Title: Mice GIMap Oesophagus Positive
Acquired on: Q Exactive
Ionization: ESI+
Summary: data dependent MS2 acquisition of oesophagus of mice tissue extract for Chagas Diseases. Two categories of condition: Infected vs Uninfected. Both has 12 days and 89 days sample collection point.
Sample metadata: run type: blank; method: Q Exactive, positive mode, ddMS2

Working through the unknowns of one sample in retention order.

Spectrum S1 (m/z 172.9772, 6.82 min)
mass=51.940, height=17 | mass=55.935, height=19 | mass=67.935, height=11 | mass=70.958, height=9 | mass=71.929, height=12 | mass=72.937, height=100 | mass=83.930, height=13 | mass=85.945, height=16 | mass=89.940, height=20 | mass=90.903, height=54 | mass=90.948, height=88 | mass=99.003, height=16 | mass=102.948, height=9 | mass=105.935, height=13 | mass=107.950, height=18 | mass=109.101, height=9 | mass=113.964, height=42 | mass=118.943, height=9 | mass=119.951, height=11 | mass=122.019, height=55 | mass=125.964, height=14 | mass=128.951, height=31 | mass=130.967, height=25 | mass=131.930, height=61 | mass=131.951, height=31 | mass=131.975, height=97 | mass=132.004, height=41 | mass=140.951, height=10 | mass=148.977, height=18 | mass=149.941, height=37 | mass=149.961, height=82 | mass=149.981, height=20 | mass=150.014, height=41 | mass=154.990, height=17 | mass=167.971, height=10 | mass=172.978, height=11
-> Reads as inorganic or metal-containing ion. (p = 0.80)

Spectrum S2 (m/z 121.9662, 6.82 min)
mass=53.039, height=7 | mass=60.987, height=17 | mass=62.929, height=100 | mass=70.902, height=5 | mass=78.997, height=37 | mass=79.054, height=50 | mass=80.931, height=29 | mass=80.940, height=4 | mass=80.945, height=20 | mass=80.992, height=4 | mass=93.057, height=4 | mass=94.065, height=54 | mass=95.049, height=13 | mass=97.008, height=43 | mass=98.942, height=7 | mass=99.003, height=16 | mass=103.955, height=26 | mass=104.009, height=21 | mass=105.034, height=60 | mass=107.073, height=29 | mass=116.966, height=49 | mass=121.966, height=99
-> Precursor loses H2O to 103.955. No confident formula. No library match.

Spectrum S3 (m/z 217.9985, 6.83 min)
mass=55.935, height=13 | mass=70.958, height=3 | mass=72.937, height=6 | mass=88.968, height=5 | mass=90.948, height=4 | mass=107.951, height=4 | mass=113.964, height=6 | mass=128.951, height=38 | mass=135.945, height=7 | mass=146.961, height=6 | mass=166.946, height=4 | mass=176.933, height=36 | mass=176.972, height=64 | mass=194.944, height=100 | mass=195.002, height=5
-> Reads as inorganic or metal-containing ion. (p = 0.80)
